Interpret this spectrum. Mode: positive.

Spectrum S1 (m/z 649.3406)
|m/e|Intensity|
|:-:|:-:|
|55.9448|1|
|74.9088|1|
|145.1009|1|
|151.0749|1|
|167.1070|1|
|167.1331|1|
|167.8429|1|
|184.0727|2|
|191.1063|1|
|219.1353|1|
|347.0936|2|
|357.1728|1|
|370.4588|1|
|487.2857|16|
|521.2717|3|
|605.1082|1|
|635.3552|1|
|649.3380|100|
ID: Ion formula probably C29H54NaO14+. It comes off at 514 s.
Peak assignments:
649.3380 C29H54NaO14+ (precursor)
521.2717 C28H41O9+ (CH13NaO5 lost)
487.2857 C23H44NaO9+ (C6H10O5 lost)
347.0936 C12H20NaO10+
219.1353 C12H20NaO2+
191.1063 C12H15O2+
167.1070 C10H15O2+
151.0749 C9H11O2+
145.1009 C11H13+

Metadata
Source given for the study: environmental samples
Instrument: LTQ Orbitrap Elite
Run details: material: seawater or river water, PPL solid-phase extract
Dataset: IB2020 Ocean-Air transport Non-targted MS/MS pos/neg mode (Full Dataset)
